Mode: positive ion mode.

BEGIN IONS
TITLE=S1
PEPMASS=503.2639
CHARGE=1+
503.265 80 C29H35N4O4+ precursor
485.258 280
468.242 305
467.243 999 C29H31N4O2+ (2 H2O lost)
409.191 61 C27H25N2O2+ (C2H10N2O2 lost)
339.150 58 C23H19N2O+
283.144 184 C17H19N2O2+
239.153 67 C16H19N2+
201.103 153 C12H13N2O+
161.107 84 C10H13N2+
159.092 135 C10H11N2+
137.059 87 C8H9O2+
86.097 257 C5H12N+
70.066 134 C4H8N+
END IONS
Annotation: Tentative composition C29H35N4O4+. Elutes at 7.5 min.

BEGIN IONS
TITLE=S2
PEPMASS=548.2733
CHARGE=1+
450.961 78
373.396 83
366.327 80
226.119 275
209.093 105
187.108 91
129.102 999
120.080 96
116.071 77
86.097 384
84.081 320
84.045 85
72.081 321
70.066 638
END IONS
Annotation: Fragments with one fitting formula: 129.102 C6H13N2O+, 120.080 C8H10N+, 116.071 C5H10NO2+, 86.097 C5H12N+, 84.081 C5H10N+, 84.045 C4H6NO+, 72.081 C4H10N+, 70.066 C4H8N+. Formula candidates: C31H38N3O6+ (76% of fragment height). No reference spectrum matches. Elutes at 7.2 min.

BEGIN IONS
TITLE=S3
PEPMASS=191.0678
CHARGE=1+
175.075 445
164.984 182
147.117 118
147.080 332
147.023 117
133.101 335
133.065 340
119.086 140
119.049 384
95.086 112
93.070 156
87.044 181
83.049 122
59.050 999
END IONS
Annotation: Fragments with one fitting formula: 119.086 C9H11+, 95.086 C7H11+, 93.070 C7H9+, 87.044 C4H7O2+, 83.049 C5H7O+, 59.050 C3H7O+. No formula scored well. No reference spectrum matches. Elutes at 7.3 min.

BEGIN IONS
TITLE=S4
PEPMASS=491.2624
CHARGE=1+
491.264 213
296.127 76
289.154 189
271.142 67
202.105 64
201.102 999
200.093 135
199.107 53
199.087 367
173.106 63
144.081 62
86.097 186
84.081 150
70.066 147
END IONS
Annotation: Fragments with one fitting formula: 144.081 C10H10N+, 86.097 C5H12N+, 84.081 C5H10N+, 70.066 C4H8N+. No formula scored well. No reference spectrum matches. Elutes at 7.6 min.

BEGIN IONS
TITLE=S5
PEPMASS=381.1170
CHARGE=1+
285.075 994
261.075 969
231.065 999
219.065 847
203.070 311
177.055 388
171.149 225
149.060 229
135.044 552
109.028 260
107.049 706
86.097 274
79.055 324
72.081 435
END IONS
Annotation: Neutral losses: C6H10O5 to 219.065. Fragments with one fitting formula: 171.149 C9H19N2O+, 109.028 C6H5O2+, 107.049 C7H7O+, 86.097 C5H12N+, 79.055 C6H7+, 72.081 C4H10N+. No formula scored well. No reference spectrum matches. Elutes at 7.2 min.

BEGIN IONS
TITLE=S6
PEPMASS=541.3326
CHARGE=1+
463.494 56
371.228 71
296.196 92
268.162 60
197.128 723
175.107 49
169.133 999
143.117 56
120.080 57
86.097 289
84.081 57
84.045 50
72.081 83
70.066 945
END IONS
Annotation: Fragments with one fitting formula: 120.080 C8H10N+, 86.097 C5H12N+, 84.081 C5H10N+, 84.045 C4H6NO+, 72.081 C4H10N+, 70.066 C4H8N+. No formula scored well. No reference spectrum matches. Elutes at 7.2 min.

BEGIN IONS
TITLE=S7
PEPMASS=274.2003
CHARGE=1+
274.200 264 C14H28NO4+ precursor
221.117 179
221.079 130
216.130 88
215.127 857 C11H19O4+ (C3H9N lost)
209.116 68
193.049 60
165.091 654
149.060 328 C9H9O2+
137.059 999 C8H9O2+
133.064 785 C9H9O+
125.096 181 C8H13O+
105.070 93 C8H9+
93.070 67 C7H9+
END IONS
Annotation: Tentative composition C14H28NO4+. Elutes at 7.2 min.

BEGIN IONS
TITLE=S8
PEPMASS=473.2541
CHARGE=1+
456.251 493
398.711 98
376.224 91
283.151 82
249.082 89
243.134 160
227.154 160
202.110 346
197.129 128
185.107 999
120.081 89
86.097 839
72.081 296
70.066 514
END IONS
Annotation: Fragments with one fitting formula: 120.081 C8H10N+, 86.097 C5H12N+, 72.081 C4H10N+, 70.066 C4H8N+. No formula scored well. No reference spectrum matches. Elutes at 7.3 min.

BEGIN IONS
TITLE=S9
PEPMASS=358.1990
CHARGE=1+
322.248 61
272.019 52
234.111 80 C13H16NO3+
199.180 353
136.152 52
129.102 56
91.054 48 C7H7+
89.953 43
86.097 999 C5H12N+
72.081 42 C4H10N+
70.066 68 C4H8N+
69.070 100 C5H9+
52.983 39
END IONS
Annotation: Tentative composition C21H28NO4+. A better scan would help confirm this. Elutes at 7.3 min.

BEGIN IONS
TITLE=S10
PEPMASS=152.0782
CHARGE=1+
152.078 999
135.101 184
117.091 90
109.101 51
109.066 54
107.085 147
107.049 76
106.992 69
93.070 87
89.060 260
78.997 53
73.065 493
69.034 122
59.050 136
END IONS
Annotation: Fragments with one fitting formula: 73.065 C4H9O+, 69.034 C4H5O+, 59.050 C3H7O+. No formula scored well. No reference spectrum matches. Elutes at 7.2 min.

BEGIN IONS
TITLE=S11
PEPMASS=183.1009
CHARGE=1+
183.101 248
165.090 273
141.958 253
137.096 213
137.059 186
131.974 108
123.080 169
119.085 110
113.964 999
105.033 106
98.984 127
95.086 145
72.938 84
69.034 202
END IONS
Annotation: Tentative composition C10H15O3+. Elutes at 7.2 min.

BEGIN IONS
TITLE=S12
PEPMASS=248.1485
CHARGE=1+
230.138 167 C11H20NO4+ (H2O lost)
205.086 48
202.107 124 C9H16NO4+ (C2H6O lost)
195.101 65 C11H15O3+ (2 H2O + NH3 lost)
184.096 136 C9H14NO3+ (C2H8O2 lost)
177.091 47 C11H13O2+ (H9NO3 lost)
167.106 41 C10H15O2+ (CH7NO3 lost)
161.096 78
133.101 42 C10H13+
124.076 37
118.086 999 C5H12NO2+ (piece *NCCC(=O)OCC)
116.034 49 C4H6NO3+
114.091 62 C6H12NO+
72.045 153 C3H6NO+
END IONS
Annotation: Likely CCOC(=O)CCNC(=O)C(O)C(C)(C)CO (C11H21NO5, [M+H]+). Likely class: Carboxylic acids and derivatives. Elutes at 7.3 min.
Chance of each structure for C11H21NO5 [M+H]+: 72% CCOC(=O)CCNC(=O)C(O)C(C)(C)CO | 28% other

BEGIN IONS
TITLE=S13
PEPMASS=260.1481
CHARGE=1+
225.112 251 C12H17O4+ (H2O + NH3 lost)
207.138 200
207.101 512 C12H15O3+ (2 H2O + NH3 lost)
197.117 551 C11H17O3+ (CH5NO2 lost)
189.091 217 C12H13O2+ (H9NO3 lost)
179.106 999 C11H15O2+ (CH7NO3 lost)
161.096 512 C11H13O+ (CH9NO4 lost)
151.111 164 C10H15O+
137.096 267 C9H13O+
133.101 320 C10H13+
121.065 202 C8H9O+
119.085 519 C9H11+
107.086 261 C8H11+
95.086 211 C7H11+
END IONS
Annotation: The ion is C12H22NO5+. A better scan would help confirm this. Elutes at 7.6 min.

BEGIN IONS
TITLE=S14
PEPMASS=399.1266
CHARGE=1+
399.125 999 C17H20N4NaO6+ precursor
356.122 72 C16H19N3NaO5+ (HNCO lost)
279.086 240
229.155 85
207.113 242 C11H15N2O2+
136.075 559 C8H10NO+
129.102 166 C6H13N2O+
120.081 255 C8H10N+
114.091 63 C6H12NO+
86.097 408 C5H12N+
84.081 95 C5H10N+
84.045 79 C4H6NO+
72.081 87 C4H10N+
70.066 486 C4H8N+
END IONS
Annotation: Likely Riboflavin, Cc1cc2nc3c(=O)[nH]c(=O)nc-3n(CC(O)C(O)C(O)CO)c2cc1C (C17H20N4O6, [M+Na]+). A better scan would help confirm this. Elutes at 7.2 min.
Chance of each structure for C17H20N4O6 [M+Na]+: 74% Riboflavin, Cc1cc2nc3c(=O)[nH]c(=O)nc-3n(CC(O)C(O)C(O)CO)c2cc1C | 26% other

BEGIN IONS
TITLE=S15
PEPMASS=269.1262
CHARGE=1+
269.128 999 C16H17N2O2+ precursor
233.116 12
224.126 28
223.122 304 C15H15N2+ (CH2O2 lost)
205.122 9
177.054 16
149.096 11
59.050 11
END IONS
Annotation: Ion C16H17N2O2+, likely [M+H]+ of C16H16N2O2; structure open. Elutes at 7.5 min.
Chance of each structure for C16H16N2O2 [M+H]+: 18% Lysergic acid, CN1CC(C(=O)O)C=C2c3cccc4[nH]cc(c34)CC21 | 82% other

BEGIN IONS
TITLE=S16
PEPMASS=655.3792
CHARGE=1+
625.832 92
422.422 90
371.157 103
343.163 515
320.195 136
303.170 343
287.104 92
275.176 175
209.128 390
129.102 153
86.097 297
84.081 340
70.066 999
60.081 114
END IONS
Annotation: Fragments with one fitting formula: 129.102 C6H13N2O+, 86.097 C5H12N+, 84.081 C5H10N+, 70.066 C4H8N+, 60.081 C3H10N+. No formula scored well. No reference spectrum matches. Elutes at 7.3 min.

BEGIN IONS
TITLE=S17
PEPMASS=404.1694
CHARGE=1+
335.101 150 C17H13N5O3+•
319.106 999 C17H13N5O2+•
318.097 264 C17H12N5O2+ (C5H10O lost)
246.123 309 C13H16N3O2+
205.071 134
191.056 304 C8H7N4O2+
187.086 158 C11H11N2O+
163.061 458 C7H7N4O+
162.029 740 C7H4N3O2+
159.092 135 C10H11N2+
132.080 117 C9H10N+
97.029 441 C5H5O2+
86.097 140 C5H12N+
70.065 127 C4H8N+
END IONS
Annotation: Tentative composition C22H22N5O3+. Likely class: Indoles and derivatives. Elutes at 7.4 min.
Chance of each structure for C22H21N5O3 [M+H]+: 27% Roquefortine L, C=CC(C)(C)C12CC3C(=O)NC(=Cc4cnc[nH]4)C(=O)N3C1=[N+]([O-])c1ccccc12 | 73% other

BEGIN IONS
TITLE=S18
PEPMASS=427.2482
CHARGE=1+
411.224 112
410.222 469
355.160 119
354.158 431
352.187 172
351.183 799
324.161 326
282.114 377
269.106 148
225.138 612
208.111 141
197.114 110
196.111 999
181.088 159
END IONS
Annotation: Neutral losses: NH3 to 410.222. No formula scored well. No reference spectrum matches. Elutes at 7.6 min.

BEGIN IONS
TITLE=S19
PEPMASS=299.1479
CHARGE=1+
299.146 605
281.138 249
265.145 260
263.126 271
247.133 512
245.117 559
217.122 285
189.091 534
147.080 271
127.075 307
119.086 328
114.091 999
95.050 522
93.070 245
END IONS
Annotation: Neutral losses: H2O to 281.138, 3 H2O to 245.117, C6H12O6 to 119.086. Fragments with one fitting formula: 127.075 C7H11O2+, 119.086 C9H11+, 95.050 C6H7O+, 93.070 C7H9+. No formula scored well. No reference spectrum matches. Elutes at 7.4 min.

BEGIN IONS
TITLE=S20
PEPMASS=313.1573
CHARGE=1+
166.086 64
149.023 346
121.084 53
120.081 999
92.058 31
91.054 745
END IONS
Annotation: Fragments with one fitting formula: 120.081 C8H10N+, 91.054 C7H7+. Formula candidates: C15H25N2O3S+ (93% of fragment height). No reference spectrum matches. Elutes at 7.3 min.

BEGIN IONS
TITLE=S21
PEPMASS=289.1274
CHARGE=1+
235.134 44
217.123 33
179.070 103 C10H11O3+
151.075 168 C9H11O2+
135.080 308 C9H11O+
129.102 42
123.081 133 C8H11O+
120.089 124
119.085 999 C9H11+
107.049 270 C7H7O+
105.070 37
95.086 44 C7H11+
95.049 156 C6H7O+
91.055 141 C7H7+
END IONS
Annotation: Ion C13H21O7+, likely [M+H]+ of C13H20O7; structure open. Elutes at 7.1 min.
Chance of each structure for C13H20O7 [M+H]+: 10% COC(=O)C1=C2CC(O)C(C)(O)C2C(OC)OC1OC | 90% other

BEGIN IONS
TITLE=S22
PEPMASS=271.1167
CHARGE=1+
271.117 476 C13H19O6+ precursor
235.133 110
217.158 57
179.070 557 C10H11O3+ (C3H8O3 lost)
169.086 49 C9H13O3+
152.079 49
151.075 999 C9H11O2+
123.080 704 C8H11O+
107.086 59 C8H11+
105.070 153 C8H9+
95.086 223 C7H11+
85.029 64 C4H5O2+
81.070 67 C6H9+
79.055 51 C6H7+
END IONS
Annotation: Tentative composition C13H19O6+. A better scan would help confirm this. Elutes at 7.3 min.
Chance of each structure for C13H18O6 [M+H]+: 9% CC(=O)OC1C=CC(OC(C)=O)C2OC(C)(C)OC12 | 7% CC(=O)OC1CC2COC(=O)C2(C)CC1OC(C)=O | 3% COC(=O)C1=COC(O)C2C1CC(OC(C)=O)C2C (in silico) | 81% other

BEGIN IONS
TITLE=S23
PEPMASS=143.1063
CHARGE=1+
143.106 128 C8H15O2+ precursor
125.096 116 C8H13O+ (H2O lost)
125.023 150
120.024 88
107.086 63 C8H11+ (2 H2O lost)
102.013 75
97.101 332 C7H13+ (CH2O2 lost)
97.065 81 C6H9O+ (C2H6O lost)
85.065 53 C5H9O+ (C3H6O lost)
84.960 257
83.086 999 C6H11+ (C2H4O2 lost)
71.050 56 C4H7O+ (C4H8O lost)
69.070 118 C5H9+ (C3H6O2 lost)
55.055 252 C4H7+ (C4H8O2 lost)
END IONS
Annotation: Ion C8H15O2+, likely [M+H]+ of C8H14O2; structure open. Elutes at 7.4 min.

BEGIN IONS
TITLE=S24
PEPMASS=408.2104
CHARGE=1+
277.118 120 C14H17N2O4+
231.113 109 C13H15N2O2+
215.139 360 C10H19N2O3+
199.180 133 C11H23N2O+
197.128 130 C10H17N2O2+
196.144 49 C10H18N3O+
166.086 142 C9H12NO2+
151.075 47 C9H11O2+
129.102 107 C6H13N2O+
120.081 284 C8H10N+
86.097 999 C5H12N+
84.081 55 C5H10N+
72.081 50 C4H10N+
70.066 104 C4H8N+
END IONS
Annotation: [M+H]+ of C20H29N3O6; a weak lead is Ile-Glu-Phe, CCC(C)C(N)C(=O)NC(CCC(=O)O)C(=O)NC(Cc1ccccc1)C(=O)O or something close to it. Elutes at 7.3 min.
Chance of each structure for C20H29N3O6 [M+H]+: 34% Ile-Glu-Phe, CCC(C)C(N)C(=O)NC(CCC(=O)O)C(=O)NC(Cc1ccccc1)C(=O)O | 9% Leu-Glu-Phe, CC(C)CC(N)C(=O)NC(CCC(=O)O)C(=O)NC(Cc1ccccc1)C(=O)O | 4% Glu-Ile-Phe, CCC(C)C(NC(=O)C(N)CCC(=O)O)C(=O)NC(Cc1ccccc1)C(=O)O | 53% other

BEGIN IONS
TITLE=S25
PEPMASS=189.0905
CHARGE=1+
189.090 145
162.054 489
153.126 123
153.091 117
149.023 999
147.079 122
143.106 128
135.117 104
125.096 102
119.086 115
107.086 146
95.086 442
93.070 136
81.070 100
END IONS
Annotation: The ion is C12H13O2+. Much of the strong signal is not assigned to this ion. Elutes at 7.5 min.

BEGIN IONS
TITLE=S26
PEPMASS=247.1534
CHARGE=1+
195.101 654 C11H15O3+ (CH8O2 lost)
193.121 429 C12H17O2+ (3 H2O lost)
177.090 967 C11H13O2+ (CH10O3 lost)
175.111 300 C12H15O+ (H8O4 lost)
165.090 397 C10H13O2+ (C2H10O3 lost)
159.080 610 C11H11O+ (CH12O4 lost)
149.096 482 C10H13O+ (C2H10O4 lost)
147.117 270 C11H15+
133.101 999 C10H13+
131.085 325 C10H11+
125.096 320 C8H13O+
119.085 280 C9H11+
95.086 314 C7H11+
81.070 281 C6H9+
END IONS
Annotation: Ion C12H23O5+, likely [M+H]+ of C12H22O5; structure open. Elutes at 7.6 min.

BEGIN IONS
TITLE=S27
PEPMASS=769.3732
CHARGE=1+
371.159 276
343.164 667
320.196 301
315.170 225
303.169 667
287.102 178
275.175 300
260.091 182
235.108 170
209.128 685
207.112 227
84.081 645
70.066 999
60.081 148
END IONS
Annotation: Fragments with one fitting formula: 84.081 C5H10N+, 70.066 C4H8N+, 60.081 C3H10N+. No formula scored well. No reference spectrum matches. Elutes at 7.5 min.

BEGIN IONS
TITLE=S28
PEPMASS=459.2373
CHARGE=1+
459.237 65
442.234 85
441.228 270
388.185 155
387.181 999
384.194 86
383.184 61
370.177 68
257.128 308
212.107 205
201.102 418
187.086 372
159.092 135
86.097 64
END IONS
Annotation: Neutral losses: H2O to 441.228. Formula candidates: C27H31N4O3+ (88% of fragment height). If right, neutral C27H30N4O3, [M+H]+. If C27H31N4O3+: peaks explained: 441.228 C27H29N4O2+, 387.181 C23H23N4O2+, 257.128 C15H17N2O2+, 212.107 C14H14NO+, 201.102 C12H13N2O+, 187.086 C11H11N2O+, 159.092 C10H11N2+, 86.097 C5H12N+. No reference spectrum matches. Elutes at 7.6 min.

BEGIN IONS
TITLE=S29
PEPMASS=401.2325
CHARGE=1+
401.235 104 C25H29N4O+ precursor
367.179 64
330.177 63
329.174 385
326.163 103 C22H20N3+ (C3H9NO lost)
303.136 97
243.149 199 C15H19N2O+
241.133 142 C15H17N2O+
226.122 129 C15H16NO+
185.107 189 C12H13N2+
171.091 641 C11H11N2+
160.095 62
159.091 999 C10H11N2+
86.097 92 C5H12N+
END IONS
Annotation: Tentative composition C25H29N4O+. Elutes at 7.6 min.

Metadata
Listed for the study as a whole: Bacteria, Fungi
Acquired on: Q Exactive Plus
Material: building material coupon swab
Setting: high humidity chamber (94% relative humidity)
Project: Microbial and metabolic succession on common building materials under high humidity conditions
